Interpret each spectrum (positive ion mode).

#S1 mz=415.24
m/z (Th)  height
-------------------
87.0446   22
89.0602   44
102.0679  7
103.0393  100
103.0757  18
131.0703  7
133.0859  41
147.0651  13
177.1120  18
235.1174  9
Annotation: By mass alone: 133.0859 C6H13O3+, 131.0703 C6H11O3+, 103.0757 C5H11O2+, 103.0393 C4H7O3+, 89.0602 C4H9O2+, 87.0446 C4H7O2+. No formula scored well. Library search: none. RT 3.7 min.

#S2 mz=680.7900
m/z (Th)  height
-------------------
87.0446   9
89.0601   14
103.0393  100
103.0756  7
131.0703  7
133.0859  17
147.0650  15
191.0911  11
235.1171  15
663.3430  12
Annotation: By mass alone: 133.0859 C6H13O3+, 131.0703 C6H11O3+, 103.0756 C5H11O2+, 103.0393 C4H7O3+, 89.0601 C4H9O2+, 87.0446 C4H7O2+. No formula scored well. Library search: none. RT 3.7 min.

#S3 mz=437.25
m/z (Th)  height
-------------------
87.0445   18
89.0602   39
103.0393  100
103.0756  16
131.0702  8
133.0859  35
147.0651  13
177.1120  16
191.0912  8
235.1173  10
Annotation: By mass alone: 133.0859 C6H13O3+, 131.0702 C6H11O3+, 103.0756 C5H11O2+, 103.0393 C4H7O3+, 89.0602 C4H9O2+, 87.0445 C4H7O2+. No formula scored well. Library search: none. RT 3.8 min.

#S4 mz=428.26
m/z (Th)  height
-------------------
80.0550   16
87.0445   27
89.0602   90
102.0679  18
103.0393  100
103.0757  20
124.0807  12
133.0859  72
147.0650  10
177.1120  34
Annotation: By mass alone: 133.0859 C6H13O3+, 103.0757 C5H11O2+, 103.0393 C4H7O3+, 89.0602 C4H9O2+, 87.0445 C4H7O2+. No formula scored well. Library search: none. RT 3.8 min.

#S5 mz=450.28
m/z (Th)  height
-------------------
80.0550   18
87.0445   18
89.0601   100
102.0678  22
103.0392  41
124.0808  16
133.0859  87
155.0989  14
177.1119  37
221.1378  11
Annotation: By mass alone: 133.0859 C6H13O3+, 103.0392 C4H7O3+, 89.0601 C4H9O2+, 87.0445 C4H7O2+. No formula scored well. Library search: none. RT 3.8 min.

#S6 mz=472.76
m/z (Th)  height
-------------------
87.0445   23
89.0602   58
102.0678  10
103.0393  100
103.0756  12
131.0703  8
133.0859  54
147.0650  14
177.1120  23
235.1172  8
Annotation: By mass alone: 133.0859 C6H13O3+, 131.0703 C6H11O3+, 103.0756 C5H11O2+, 103.0393 C4H7O3+, 89.0602 C4H9O2+, 87.0445 C4H7O2+. No formula scored well. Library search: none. RT 3.8 min.

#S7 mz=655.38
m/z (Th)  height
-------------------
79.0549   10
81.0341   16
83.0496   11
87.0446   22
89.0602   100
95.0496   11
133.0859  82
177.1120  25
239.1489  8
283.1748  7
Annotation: By mass alone: 133.0859 C6H13O3+, 95.0496 C6H7O+, 89.0602 C4H9O2+, 87.0446 C4H7O2+, 83.0496 C5H7O+, 81.0341 C5H5O+, 79.0549 C6H7+. No formula scored well. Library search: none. RT 3.9 min.

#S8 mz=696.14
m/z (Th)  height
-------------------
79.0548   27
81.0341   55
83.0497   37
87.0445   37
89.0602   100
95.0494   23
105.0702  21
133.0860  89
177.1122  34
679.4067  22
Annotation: By mass alone: 133.0860 C6H13O3+, 105.0702 C8H9+, 95.0494 C6H7O+, 89.0602 C4H9O2+, 87.0445 C4H7O2+, 83.0497 C5H7O+, 81.0341 C5H5O+, 79.0548 C6H7+. No formula scored well. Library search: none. RT 3.9 min.

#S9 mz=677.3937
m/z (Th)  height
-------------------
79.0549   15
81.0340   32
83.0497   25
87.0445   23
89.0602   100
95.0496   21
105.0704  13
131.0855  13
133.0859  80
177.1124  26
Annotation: By mass alone: 133.0859 C6H13O3+, 131.0855 C10H11+, 105.0704 C8H9+, 95.0496 C6H7O+, 89.0602 C4H9O2+, 87.0445 C4H7O2+, 83.0497 C5H7O+, 81.0340 C5H5O+, 79.0549 C6H7+. No formula scored well. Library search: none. RT 3.9 min.

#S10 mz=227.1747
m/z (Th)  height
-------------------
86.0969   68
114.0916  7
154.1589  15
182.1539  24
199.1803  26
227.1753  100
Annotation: By mass alone: 154.1589 C10H20N+, 114.0916 C6H12NO+, 86.0969 C5H12N+. No formula scored well. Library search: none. RT 3.9 min.

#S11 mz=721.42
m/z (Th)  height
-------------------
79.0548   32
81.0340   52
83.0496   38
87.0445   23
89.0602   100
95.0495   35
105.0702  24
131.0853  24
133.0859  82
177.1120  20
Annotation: By mass alone: 133.0859 C6H13O3+, 131.0853 C10H11+, 105.0702 C8H9+, 95.0495 C6H7O+, 89.0602 C4H9O2+, 87.0445 C4H7O2+, 83.0496 C5H7O+, 81.0340 C5H5O+, 79.0548 C6H7+. No formula scored well. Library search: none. RT 4.0 min.

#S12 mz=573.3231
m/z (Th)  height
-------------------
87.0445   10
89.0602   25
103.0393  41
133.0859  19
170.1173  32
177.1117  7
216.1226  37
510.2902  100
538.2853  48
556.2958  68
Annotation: By mass alone: 133.0859 C6H13O3+, 103.0393 C4H7O3+, 89.0602 C4H9O2+, 87.0445 C4H7O2+. No formula scored well. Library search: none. RT 4.0 min.

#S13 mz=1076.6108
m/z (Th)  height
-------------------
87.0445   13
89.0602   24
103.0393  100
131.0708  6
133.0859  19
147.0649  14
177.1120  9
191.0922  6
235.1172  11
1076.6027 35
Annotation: By mass alone: 133.0859 C6H13O3+, 131.0708 C6H11O3+, 103.0393 C4H7O3+, 89.0602 C4H9O2+, 87.0445 C4H7O2+. No formula scored well. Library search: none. RT 4.0 min.

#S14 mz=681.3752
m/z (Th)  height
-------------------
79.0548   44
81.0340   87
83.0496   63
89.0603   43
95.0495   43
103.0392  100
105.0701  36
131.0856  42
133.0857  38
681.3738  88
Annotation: By mass alone: 133.0857 C6H13O3+, 131.0856 C10H11+, 105.0701 C8H9+, 103.0392 C4H7O3+, 95.0495 C6H7O+, 89.0603 C4H9O2+, 83.0496 C5H7O+, 81.0340 C5H5O+, 79.0548 C6H7+. No formula scored well. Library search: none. RT 4.0 min.

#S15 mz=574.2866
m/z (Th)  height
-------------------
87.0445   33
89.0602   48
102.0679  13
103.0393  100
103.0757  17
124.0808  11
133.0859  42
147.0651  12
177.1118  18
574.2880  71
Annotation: By mass alone: 133.0859 C6H13O3+, 103.0757 C5H11O2+, 103.0393 C4H7O3+, 89.0602 C4H9O2+, 87.0445 C4H7O2+. No formula scored well. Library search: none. RT 4.0 min.

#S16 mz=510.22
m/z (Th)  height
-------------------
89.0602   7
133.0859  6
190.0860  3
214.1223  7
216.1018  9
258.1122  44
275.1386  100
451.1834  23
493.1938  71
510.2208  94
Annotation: By mass alone: 133.0859 C6H13O3+, 89.0602 C4H9O2+. No formula scored well. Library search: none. RT 4.0 min.

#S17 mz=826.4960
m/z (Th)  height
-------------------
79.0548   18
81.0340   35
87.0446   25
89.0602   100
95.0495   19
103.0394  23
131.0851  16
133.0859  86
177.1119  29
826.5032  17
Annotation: By mass alone: 133.0859 C6H13O3+, 131.0851 C10H11+, 103.0394 C4H7O3+, 95.0495 C6H7O+, 89.0602 C4H9O2+, 87.0446 C4H7O2+, 81.0340 C5H5O+, 79.0548 C6H7+. No formula scored well. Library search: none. RT 4.1 min.

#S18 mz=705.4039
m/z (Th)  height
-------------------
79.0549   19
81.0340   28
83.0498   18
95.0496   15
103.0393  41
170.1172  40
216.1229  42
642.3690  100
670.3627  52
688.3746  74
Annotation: By mass alone: 103.0393 C4H7O3+, 95.0496 C6H7O+, 83.0498 C5H7O+, 81.0340 C5H5O+, 79.0549 C6H7+. No formula scored well. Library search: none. RT 4.1 min.

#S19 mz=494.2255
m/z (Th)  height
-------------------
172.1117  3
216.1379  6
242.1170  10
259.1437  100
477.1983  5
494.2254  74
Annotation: No formula scored well. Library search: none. RT 4.1 min.

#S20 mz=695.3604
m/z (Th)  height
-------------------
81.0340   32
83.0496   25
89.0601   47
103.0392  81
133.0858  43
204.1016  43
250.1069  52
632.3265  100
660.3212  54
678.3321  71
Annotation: By mass alone: 133.0858 C6H13O3+, 103.0392 C4H7O3+, 89.0601 C4H9O2+, 83.0496 C5H7O+, 81.0340 C5H5O+. No formula scored well. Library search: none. RT 4.1 min.

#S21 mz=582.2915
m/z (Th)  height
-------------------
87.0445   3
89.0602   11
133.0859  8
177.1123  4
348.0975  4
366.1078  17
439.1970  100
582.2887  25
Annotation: By mass alone: 133.0859 C6H13O3+, 89.0602 C4H9O2+. No formula scored well. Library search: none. RT 4.2 min.

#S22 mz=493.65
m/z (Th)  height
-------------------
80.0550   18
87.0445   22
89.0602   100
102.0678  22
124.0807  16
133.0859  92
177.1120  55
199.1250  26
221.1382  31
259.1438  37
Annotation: By mass alone: 133.0859 C6H13O3+, 89.0602 C4H9O2+, 87.0445 C4H7O2+. No formula scored well. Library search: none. RT 4.2 min.

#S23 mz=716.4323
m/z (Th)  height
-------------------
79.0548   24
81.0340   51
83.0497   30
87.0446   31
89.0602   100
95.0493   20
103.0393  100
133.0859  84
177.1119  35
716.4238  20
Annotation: By mass alone: 133.0859 C6H13O3+, 103.0393 C4H7O3+, 95.0493 C6H7O+, 89.0602 C4H9O2+, 87.0446 C4H7O2+, 83.0497 C5H7O+, 81.0340 C5H5O+, 79.0548 C6H7+. No formula scored well. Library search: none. RT 4.2 min.

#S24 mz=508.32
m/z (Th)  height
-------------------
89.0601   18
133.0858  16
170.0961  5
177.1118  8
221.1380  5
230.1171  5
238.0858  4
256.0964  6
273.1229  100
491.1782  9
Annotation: By mass alone: 170.0961 C12H12N+, 133.0858 C6H13O3+, 89.0601 C4H9O2+. No formula scored well. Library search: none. RT 4.2 min.

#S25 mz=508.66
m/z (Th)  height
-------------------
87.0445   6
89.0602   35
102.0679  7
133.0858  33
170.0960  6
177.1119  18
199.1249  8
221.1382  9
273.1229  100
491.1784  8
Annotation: By mass alone: 170.0960 C12H12N+, 133.0858 C6H13O3+, 89.0602 C4H9O2+, 87.0445 C4H7O2+. No formula scored well. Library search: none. RT 4.2 min.

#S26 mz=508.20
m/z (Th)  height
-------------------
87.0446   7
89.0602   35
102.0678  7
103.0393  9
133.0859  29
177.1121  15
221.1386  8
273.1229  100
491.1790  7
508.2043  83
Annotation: By mass alone: 133.0859 C6H13O3+, 103.0393 C4H7O3+, 89.0602 C4H9O2+, 87.0446 C4H7O2+. No formula scored well. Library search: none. RT 4.2 min.

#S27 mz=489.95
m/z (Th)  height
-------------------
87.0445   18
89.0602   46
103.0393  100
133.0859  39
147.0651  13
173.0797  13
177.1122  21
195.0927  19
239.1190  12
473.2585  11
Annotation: By mass alone: 133.0859 C6H13O3+, 103.0393 C4H7O3+, 89.0602 C4H9O2+, 87.0445 C4H7O2+. No formula scored well. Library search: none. RT 4.2 min.

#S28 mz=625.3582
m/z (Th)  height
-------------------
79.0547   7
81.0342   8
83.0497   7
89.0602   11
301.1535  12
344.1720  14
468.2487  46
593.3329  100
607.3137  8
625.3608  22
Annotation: By mass alone: 89.0602 C4H9O2+, 83.0497 C5H7O+, 81.0342 C5H5O+, 79.0547 C6H7+. No formula scored well. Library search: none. RT 4.3 min.

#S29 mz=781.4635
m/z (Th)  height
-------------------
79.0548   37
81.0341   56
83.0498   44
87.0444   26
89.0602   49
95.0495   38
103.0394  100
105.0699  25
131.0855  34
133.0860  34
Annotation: By mass alone: 133.0860 C6H13O3+, 131.0855 C10H11+, 105.0699 C8H9+, 103.0394 C4H7O3+, 95.0495 C6H7O+, 89.0602 C4H9O2+, 87.0444 C4H7O2+, 83.0498 C5H7O+, 81.0341 C5H5O+, 79.0548 C6H7+. No formula scored well. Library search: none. RT 4.3 min.

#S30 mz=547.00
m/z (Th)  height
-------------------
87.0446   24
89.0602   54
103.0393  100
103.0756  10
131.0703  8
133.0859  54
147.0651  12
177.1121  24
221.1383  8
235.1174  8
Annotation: By mass alone: 133.0859 C6H13O3+, 131.0703 C6H11O3+, 103.0756 C5H11O2+, 103.0393 C4H7O3+, 89.0602 C4H9O2+, 87.0446 C4H7O2+. No formula scored well. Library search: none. RT 4.3 min.

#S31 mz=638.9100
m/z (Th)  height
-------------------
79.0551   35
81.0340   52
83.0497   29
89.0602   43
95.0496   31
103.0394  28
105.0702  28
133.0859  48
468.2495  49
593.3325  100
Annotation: By mass alone: 133.0859 C6H13O3+, 105.0702 C8H9+, 103.0394 C4H7O3+, 95.0496 C6H7O+, 89.0602 C4H9O2+, 83.0497 C5H7O+, 81.0340 C5H5O+. No formula scored well. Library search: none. RT 4.3 min.

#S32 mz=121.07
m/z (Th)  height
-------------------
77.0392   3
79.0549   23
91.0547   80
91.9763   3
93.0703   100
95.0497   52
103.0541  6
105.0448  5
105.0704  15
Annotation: No formula scored well. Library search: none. RT 4.3 min.

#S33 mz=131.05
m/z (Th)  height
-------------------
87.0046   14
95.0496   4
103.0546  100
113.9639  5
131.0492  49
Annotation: By mass alone: 103.0546 C8H7+. No formula scored well. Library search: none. RT 4.3 min.

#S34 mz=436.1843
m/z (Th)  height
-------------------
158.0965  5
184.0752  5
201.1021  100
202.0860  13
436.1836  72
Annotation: By mass alone: 158.0965 C11H12N+. No formula scored well. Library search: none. RT 4.4 min.

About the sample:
Sample origin: Homo sapiens
Acquired on: Q Exactive
Sample: method: Q Exactive; material: feces
Project: AMG SeedGrant
MassIVE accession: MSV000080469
